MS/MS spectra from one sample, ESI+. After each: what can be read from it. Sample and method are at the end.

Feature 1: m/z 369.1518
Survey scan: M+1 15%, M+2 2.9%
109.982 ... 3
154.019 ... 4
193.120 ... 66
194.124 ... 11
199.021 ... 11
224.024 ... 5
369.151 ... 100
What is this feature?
Ion formula probably C16H26NaO8+. A better scan would help confirm this. RT = 260 s CE 15.
Fragment ions: 369.151 C16H26NaO8+ precursor | 199.021 C6H8NaO6+ | 193.120 C10H18NaO2+

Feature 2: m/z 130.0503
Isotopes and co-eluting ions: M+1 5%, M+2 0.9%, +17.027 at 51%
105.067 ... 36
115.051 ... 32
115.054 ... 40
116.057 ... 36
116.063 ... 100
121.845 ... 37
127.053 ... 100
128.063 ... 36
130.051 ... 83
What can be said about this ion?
Ion formula probably C5H8NO3+. Much of the strong signal is not assigned to this ion. RT = 261 s CE 15.

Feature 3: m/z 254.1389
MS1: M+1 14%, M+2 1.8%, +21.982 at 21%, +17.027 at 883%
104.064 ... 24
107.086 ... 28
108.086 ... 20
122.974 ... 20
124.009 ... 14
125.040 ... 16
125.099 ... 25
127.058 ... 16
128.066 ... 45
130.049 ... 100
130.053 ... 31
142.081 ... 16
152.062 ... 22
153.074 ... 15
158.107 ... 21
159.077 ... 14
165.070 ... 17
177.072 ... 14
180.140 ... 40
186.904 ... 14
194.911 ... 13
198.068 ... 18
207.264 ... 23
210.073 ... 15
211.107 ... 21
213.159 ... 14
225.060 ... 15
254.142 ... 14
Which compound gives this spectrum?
Composition C13H20NO4+; not identified further. This ion alone may not settle the call. Much of the strong signal is not assigned to this ion. RT = 261 s CE 15.

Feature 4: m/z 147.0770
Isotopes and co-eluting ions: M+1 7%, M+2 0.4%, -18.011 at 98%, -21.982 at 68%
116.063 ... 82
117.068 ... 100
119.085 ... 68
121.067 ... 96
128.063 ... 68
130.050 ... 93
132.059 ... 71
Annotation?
Ion formula probably C5H11N2O3+. A better scan would help confirm this. Much of the strong signal is not assigned to this ion. RT = 262 s CE 15.

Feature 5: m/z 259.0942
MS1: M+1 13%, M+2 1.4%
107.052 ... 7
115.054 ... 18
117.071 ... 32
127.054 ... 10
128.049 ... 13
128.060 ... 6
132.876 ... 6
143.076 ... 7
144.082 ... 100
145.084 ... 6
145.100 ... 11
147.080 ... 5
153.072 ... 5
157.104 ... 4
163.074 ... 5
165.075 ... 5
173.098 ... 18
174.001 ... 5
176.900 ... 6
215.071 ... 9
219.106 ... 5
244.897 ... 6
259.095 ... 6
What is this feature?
Ion formula probably C13H16NaO4+. This ion alone may not settle the call. Much of the strong signal is not assigned to this ion. RT = 264 s CE 15.

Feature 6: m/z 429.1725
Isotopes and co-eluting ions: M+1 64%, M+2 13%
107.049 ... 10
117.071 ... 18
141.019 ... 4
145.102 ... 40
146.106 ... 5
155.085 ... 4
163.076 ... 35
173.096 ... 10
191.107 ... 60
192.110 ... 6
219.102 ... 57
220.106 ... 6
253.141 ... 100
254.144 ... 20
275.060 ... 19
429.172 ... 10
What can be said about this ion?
Neutral losses: C6H8O6 to 253.141. Low-mass fragments fit 145.102 C11H13+, 117.071 C9H9+. RT = 265 s CE 15.

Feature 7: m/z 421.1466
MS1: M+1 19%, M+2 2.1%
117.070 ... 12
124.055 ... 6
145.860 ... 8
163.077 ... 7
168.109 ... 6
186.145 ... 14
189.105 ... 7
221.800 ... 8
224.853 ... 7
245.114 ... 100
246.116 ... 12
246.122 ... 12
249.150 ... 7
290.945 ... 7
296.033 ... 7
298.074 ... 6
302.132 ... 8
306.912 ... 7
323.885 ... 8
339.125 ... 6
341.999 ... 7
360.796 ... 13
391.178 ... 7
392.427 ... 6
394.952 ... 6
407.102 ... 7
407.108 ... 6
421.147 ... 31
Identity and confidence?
Ion formula probably C19H26NaO9+. RT = 269 s CE 15.
Fragment ions: 421.147 C19H26NaO9+ precursor | 249.150 C15H21O3+ | 245.114 C13H18NaO3+ | 163.077 C10H11O2+ | 117.070 C9H9+

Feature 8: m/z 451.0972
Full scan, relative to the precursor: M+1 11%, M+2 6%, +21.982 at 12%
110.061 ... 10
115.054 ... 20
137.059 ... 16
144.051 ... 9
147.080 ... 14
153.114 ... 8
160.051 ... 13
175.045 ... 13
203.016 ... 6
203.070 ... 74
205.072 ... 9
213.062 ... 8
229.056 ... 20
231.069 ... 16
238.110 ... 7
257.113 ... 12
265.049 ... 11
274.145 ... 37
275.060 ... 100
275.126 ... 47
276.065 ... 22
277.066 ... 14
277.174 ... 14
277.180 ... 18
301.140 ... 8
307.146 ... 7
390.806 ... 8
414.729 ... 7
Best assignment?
Ion formula probably C19H24KO10+. This ion alone may not settle the call. RT = 273 s CE 15.
Fragment ions: 275.126 C16H19O4+ | 231.069 C6H15O9+ | 229.056 C6H13O9+ | 213.062 C6H13O8+ | 203.070 C12H11O3+ | 147.080 C10H11O+ | 137.059 C8H9O2+ | 115.054 C9H7+

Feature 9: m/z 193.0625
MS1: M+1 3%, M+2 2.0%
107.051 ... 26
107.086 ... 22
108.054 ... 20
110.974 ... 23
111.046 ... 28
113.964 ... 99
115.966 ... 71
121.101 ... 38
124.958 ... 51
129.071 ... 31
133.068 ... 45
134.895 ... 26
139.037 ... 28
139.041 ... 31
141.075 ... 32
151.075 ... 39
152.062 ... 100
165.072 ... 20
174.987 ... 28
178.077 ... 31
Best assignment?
Reads as multiply charged ion. This ion alone may not settle the call. RT = 277 s CE 15.

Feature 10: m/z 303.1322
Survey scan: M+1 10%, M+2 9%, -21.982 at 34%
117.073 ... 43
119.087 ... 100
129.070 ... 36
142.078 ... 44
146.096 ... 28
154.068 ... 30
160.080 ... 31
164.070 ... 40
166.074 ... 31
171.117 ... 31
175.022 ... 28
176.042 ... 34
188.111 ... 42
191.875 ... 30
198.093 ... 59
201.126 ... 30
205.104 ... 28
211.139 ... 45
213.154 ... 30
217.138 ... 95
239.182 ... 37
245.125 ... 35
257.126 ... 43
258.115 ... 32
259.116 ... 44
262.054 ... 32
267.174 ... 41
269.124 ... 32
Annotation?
Ion formula probably C14H20N2NaO4+. This ion alone may not settle the call. Much of the strong signal is not assigned to this ion. RT = 278 s CE 15.

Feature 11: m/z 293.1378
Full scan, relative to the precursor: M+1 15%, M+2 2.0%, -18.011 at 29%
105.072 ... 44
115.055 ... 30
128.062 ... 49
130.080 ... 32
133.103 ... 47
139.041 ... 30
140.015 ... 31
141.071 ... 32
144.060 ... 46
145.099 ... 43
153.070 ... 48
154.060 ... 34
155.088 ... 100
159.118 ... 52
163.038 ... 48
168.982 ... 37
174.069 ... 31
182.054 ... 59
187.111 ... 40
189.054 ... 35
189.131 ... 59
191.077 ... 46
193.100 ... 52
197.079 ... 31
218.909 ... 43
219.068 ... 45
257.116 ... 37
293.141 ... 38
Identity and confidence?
Ion formula probably C16H21O5+. Much of the strong signal is not assigned to this ion. RT = 278 s CE 15.

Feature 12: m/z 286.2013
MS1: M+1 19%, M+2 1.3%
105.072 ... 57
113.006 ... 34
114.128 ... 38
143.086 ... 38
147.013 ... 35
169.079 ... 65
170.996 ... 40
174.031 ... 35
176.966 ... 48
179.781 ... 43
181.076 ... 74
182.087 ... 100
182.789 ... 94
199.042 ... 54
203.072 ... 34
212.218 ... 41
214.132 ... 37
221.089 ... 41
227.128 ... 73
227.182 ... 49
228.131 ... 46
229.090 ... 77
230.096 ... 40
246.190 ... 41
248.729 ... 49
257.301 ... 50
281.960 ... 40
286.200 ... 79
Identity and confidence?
Composition C15H28NO4+; not identified further. A better scan would help confirm this. Much of the strong signal is not assigned to this ion. RT = 280 s CE 15.

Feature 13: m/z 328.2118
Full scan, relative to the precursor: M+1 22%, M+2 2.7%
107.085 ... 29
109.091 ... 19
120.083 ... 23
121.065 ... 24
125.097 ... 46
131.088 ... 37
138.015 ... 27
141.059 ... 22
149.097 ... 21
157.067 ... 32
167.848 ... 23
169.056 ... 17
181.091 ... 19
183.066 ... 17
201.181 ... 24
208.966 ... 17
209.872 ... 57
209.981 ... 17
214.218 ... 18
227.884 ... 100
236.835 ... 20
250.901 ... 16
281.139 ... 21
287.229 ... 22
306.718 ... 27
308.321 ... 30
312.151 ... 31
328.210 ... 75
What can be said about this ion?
Ion formula probably C17H30NO5+. This spectrum alone may not be enough to confirm it. Much of the strong signal is not assigned to this ion. RT = 284 s CE 15.

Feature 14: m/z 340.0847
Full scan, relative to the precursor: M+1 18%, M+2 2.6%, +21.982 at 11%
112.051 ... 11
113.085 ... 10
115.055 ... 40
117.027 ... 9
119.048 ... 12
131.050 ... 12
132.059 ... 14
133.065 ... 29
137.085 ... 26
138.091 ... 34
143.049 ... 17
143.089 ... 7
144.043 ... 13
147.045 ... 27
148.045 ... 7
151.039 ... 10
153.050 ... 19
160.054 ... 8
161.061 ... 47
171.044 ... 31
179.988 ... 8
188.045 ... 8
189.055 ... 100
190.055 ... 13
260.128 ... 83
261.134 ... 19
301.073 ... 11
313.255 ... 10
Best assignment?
Ion formula probably C15H18NO6S+. RT = 286 s CE 15.
Fragment ions: 301.073 C13H17O6S+ | 260.128 C15H18NO3+ | 189.055 C11H9O3+ | 171.044 C11H7O2+ | 161.061 C10H9O2+ | 151.039 C8H7O3+ | 147.045 C9H7O2+ | 144.043 C9H6NO+ | 143.049 C10H7O+ | 138.091 C8H12NO+ | 133.065 C9H9O+ | 131.050 C9H7O+ | 115.055 C9H7+
Structure candidates for C15H19NO7S [M+H-H2O]+, most likely first: COc1cc(C=CC(=O)O)cc(S(=O)(=O)N2CCOCC2)c1OC, p=0.20 | not listed, p=0.80

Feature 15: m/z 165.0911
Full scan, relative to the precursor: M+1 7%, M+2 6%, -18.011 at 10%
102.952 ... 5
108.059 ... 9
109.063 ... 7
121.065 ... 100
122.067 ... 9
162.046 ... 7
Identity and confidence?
Ion formula probably C10H13O2+. A better scan would help confirm this. RT = 287 s CE 15.
Fragment ions: 121.065 C8H9O+
Structure candidates for C10H12O2 [M+H]+, most likely first: spiro[1,3-dioxolane-2,3'-2,6-dihydro-1H-pentalene], C1=CC2=C(C1)CCC21OCCO1, p=0.07 | 1-(3-ethenylphenoxy)ethanol, C=Cc1cccc(OC(C)O)c1, p=0.05 | Anethole oxide, COc1ccc(C2OC2C)cc1, p=0.04 | not listed, p=0.84

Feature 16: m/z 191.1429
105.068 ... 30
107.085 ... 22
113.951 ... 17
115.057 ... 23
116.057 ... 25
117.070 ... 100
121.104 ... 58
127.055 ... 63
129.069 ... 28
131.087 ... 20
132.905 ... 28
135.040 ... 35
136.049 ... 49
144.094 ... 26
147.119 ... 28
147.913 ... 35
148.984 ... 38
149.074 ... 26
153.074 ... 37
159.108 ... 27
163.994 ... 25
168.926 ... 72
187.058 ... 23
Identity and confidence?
Ion formula probably C13H19O+. Much of the strong signal is not assigned to this ion. The spectrum may be mixed. RT = 290 s CE 15.

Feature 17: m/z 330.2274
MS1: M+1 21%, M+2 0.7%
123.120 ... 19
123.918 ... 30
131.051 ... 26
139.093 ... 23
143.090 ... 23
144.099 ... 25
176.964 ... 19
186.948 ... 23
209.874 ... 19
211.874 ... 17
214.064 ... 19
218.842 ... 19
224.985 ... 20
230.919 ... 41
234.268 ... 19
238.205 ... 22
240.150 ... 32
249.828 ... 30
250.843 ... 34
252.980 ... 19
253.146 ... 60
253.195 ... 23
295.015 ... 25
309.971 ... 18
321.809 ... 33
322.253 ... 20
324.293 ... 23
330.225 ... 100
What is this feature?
Composition C17H32NO5+; not identified further. A better scan would help confirm this. Much of the strong signal is not assigned to this ion. RT = 292 s CE 15.

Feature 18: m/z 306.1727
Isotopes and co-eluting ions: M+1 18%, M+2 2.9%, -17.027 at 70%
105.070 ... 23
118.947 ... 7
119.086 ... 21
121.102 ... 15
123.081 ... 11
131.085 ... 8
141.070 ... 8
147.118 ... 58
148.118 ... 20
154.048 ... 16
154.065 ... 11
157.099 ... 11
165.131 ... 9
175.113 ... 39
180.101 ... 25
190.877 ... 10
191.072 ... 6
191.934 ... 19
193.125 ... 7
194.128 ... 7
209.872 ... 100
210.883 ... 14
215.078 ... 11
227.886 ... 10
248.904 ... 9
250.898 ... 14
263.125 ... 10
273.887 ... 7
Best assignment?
Ion formula probably C17H24NO4+. A better scan would help confirm this. Much of the strong signal is not assigned to this ion. RT = 293 s CE 15.

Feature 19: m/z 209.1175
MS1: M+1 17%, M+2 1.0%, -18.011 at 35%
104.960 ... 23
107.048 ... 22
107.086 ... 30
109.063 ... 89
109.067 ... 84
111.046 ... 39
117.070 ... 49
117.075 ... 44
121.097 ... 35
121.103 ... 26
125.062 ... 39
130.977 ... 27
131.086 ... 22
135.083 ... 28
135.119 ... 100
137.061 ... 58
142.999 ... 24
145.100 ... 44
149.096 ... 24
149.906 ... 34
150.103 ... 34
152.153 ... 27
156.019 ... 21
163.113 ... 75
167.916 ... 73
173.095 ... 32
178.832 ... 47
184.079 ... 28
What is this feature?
Composition C12H17O3+; not identified further. Much of the strong signal is not assigned to this ion. RT = 297 s CE 15.

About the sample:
Mass spectrometer: Waters SYNAPT G2-S
